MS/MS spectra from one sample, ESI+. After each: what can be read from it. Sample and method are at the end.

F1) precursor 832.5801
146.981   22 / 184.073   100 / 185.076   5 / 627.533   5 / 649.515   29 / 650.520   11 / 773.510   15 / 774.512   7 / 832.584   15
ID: Tentative composition C46H84NNaO8P+. Likely class: Glycerophospholipids. tR 509 s.
Annotated peaks: 832.584 = C46H84NNaO8P+ (precursor) | 773.510 = C43H75NaO8P+ (C3H9N lost) | 146.981 = C2H5NaO4P+

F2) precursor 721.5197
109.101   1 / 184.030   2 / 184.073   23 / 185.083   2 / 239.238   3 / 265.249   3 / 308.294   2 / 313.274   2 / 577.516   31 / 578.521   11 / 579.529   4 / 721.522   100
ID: Tentative composition C41H74N2O6P+. This scan alone may not settle the call. tR 510 s.

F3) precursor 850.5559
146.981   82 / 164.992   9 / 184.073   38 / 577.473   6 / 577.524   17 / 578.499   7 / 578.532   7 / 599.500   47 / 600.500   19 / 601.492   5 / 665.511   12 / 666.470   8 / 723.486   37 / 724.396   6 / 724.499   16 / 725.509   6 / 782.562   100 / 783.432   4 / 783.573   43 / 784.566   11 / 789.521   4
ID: Tentative composition C45H82NNaO10P+. This ion alone may not settle the call. tR 518 s.
Annotated peaks: 146.981 = C2H5NaO4P+

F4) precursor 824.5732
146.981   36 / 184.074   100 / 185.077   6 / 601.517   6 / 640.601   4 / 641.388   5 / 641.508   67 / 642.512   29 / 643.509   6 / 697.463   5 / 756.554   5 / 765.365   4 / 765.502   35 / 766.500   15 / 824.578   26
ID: Tentative composition C44H84NNaO9P+. tR 519 s.
Annotated peaks: 824.578 = C44H84NNaO9P+ (precursor) | 766.500 = C40H74NNaO9P+ (C4H10 lost) | 765.502 = C41H75NaO9P+ (C3H9N lost) | 146.981 = C2H5NaO4P+

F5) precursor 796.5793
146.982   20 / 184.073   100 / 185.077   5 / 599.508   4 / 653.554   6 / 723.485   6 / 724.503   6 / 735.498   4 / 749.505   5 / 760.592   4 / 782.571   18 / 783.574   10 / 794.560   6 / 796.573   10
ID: Likely formula C45H82NO8P ([M+H]+, ion C45H83NO8P+). Likely class: Glycerophospholipids. tR 522 s.
Annotated peaks: 796.573 = C45H83NO8P+ (precursor) | 782.571 = C44H81NO8P+ (CH2 lost) | 146.982 = C4H4O4P+

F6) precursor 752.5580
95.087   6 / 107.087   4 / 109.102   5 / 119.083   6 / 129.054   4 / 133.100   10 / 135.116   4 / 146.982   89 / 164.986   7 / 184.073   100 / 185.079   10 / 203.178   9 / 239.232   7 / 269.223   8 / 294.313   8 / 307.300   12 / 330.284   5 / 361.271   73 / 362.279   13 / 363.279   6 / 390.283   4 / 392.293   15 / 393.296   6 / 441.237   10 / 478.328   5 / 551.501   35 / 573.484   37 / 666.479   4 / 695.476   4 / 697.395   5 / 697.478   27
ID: Tentative composition C43H79NO7P+. tR 525 s.
Annotated peaks: 666.479 = C38H69NO6P+ (C5H10O lost) | 573.484 = C37H65O4+ (C6H14NO3P lost) | 551.501 = C35H67O4+ | 478.328 = C24H49NO6P+ | 441.237 = C23H38O6P+ | 361.271 = C23H37O3+ | 307.300 = C21H39O+ | 294.313 = C20H40N+ | 269.223 = C20H29+ | 203.178 = C15H23+ | 185.079 = C9H13O4+ | 184.073 = C5H15NO4P+ | 146.982 = C4H4O4P+ | 135.116 = C10H15+ | 133.100 = C10H13+ | 129.054 = C6H9O3+ | 109.102 = C8H13+ | 107.087 = C8H11+ | 95.087 = C7H11+

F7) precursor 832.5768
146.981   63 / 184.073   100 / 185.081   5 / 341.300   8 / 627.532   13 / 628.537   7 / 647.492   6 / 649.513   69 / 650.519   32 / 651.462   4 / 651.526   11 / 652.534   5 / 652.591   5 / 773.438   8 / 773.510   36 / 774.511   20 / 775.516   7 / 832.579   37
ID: Tentative composition C46H84NNaO8P+. Likely class: Glycerophospholipids. tR 542 s.
Annotated peaks: 773.510 = C43H75NaO8P+ (C3H9N lost) | 341.300 = C21H41O3+ | 185.081 = C9H13O4+ | 146.981 = C2H5NaO4P+

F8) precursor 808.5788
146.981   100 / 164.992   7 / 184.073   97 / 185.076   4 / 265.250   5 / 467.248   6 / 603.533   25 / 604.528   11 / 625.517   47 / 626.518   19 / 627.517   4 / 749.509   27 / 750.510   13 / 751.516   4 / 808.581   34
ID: Tentative composition C44H84NNaO8P+. This scan alone may not settle the call. tR 551 s.
Annotated peaks: 808.581 = C44H84NNaO8P+ (precursor) | 749.509 = C41H75NaO8P+ (C3H9N lost) | 467.248 = C23H41NaO6P+ | 164.992 = C2H7NaO5P+ | 146.981 = C2H5NaO4P+

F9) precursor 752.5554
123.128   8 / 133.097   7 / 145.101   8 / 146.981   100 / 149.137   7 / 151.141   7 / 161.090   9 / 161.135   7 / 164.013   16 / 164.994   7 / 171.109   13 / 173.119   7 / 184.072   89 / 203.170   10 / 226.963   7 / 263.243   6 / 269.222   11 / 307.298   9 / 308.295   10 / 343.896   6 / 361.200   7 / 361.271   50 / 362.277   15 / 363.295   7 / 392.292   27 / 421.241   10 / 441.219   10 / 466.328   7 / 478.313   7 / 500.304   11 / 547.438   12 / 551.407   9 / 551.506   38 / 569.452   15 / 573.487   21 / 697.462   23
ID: Tentative composition C43H79NO7P+. Likely class: Glycerophospholipids. tR 556 s.
Annotated peaks: 573.487 = C37H65O4+ (C6H14NO3P lost) | 551.506 = C35H67O4+ | 551.407 = C29H60O7P+ | 466.328 = C23H49NO6P+ | 361.271 = C23H37O3+ | 308.295 = C20H38NO+ | 307.298 = C21H39O+ | 184.072 = C5H15NO4P+ | 164.994 = C4H6O5P+ | 145.101 = C11H13+

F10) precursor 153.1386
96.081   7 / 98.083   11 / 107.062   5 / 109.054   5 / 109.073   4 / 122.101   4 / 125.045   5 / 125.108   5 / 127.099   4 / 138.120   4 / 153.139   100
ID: The ion is C9H17N2+. tR 558 s.

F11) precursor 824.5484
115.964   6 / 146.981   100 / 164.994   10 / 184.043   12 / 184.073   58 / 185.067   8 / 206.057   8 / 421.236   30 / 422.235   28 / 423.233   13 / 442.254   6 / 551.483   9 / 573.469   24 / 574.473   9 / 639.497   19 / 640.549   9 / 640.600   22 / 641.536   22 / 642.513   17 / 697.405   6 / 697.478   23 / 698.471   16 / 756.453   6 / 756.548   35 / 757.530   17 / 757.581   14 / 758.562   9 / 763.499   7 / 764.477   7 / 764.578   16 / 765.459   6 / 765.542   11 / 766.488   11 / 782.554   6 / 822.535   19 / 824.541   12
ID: Tentatively the lipid PS 39:5 (C45H78NO10P, [M+H]+). This scan alone may not settle the call. tR 564 s.
Annotated peaks: 824.541 = C45H79NO10P+ (precursor) | 765.459 = C42H70O10P+ (C3H9N lost) | 764.477 = C42H71NO9P+ (C3H8O lost) | 757.530 = C42H78O9P+ (C3HNO lost) | 698.471 = C38H69NO8P+ (C7H10O2 lost) | 697.478 = C39H70O8P+ (C6H9NO2 lost) | 697.405 = C37H62O10P+ (C8H17N lost) | 640.600 = C43H78NO2+ (C2HO8P lost) | 573.469 = C33H65O7+ | 206.057 = C7H13NO4P+ | 184.043 = C4H10NO7+ | 164.994 = C4H6O5P+

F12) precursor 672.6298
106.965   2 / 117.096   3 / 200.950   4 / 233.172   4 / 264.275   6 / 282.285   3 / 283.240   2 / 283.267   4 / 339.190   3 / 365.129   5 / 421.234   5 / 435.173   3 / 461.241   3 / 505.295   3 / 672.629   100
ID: The ion is C42H83NNaO3+. This ion alone may not settle the call. tR 571 s.

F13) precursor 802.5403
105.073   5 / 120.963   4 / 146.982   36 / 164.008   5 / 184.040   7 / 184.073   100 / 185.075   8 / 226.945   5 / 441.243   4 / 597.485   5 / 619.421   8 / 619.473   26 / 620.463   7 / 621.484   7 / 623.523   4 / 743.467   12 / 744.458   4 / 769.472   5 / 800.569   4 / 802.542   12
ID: Likely formula C46H78NO9P ([M+H-H2O]+, ion C46H77NO8P+). tR 572 s.
Annotated peaks: 802.542 = C46H77NO8P+ (precursor) | 744.458 = C42H67NO8P+ (C4H10 lost) | 743.467 = C43H68O8P+ (C3H9N lost) | 184.040 = C11H6NO2+ | 146.982 = C4H4O4P+

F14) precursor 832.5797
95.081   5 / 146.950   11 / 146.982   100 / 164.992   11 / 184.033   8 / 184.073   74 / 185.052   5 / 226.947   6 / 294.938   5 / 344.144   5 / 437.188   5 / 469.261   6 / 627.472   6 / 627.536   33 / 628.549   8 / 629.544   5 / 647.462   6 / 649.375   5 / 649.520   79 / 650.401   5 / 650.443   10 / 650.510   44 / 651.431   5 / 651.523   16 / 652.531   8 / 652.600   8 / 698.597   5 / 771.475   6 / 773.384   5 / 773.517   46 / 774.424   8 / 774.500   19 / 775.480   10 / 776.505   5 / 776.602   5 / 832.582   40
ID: Tentative composition C46H84NNaO8P+. tR 575 s.
Annotated peaks: 832.582 = C46H84NNaO8P+ (precursor) | 774.500 = C42H74NNaO8P+ (C4H10 lost) | 650.443 = C35H66NNaO6P+ (C11H18O2 lost) | 649.375 = C34H59NaO8P+ (C12H25N lost)

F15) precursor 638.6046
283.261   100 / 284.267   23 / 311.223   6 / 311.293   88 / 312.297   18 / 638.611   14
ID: Tentative composition C40H80NO4+. tR 582 s.
Annotated peaks: 638.611 = C40H80NO4+ (precursor) | 311.293 = C20H39O2+ | 283.261 = C18H35O2+

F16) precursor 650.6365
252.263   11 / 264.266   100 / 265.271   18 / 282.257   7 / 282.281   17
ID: Tentatively the lipid Cer 42:1;O2 (C42H83NO3, [M+H]+). This scan alone may not settle the call. tR 582 s.
Annotated peaks: 264.266 = C18H34N+

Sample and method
Source given for the study: animalia
Mass spectrometer: maXis
Preparation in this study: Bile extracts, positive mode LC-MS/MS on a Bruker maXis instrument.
Method: positive mode LC-MS/MS, maXis
Material: bile
Data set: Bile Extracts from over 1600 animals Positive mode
Tags: Bile Acids, Animals, Bile Salts
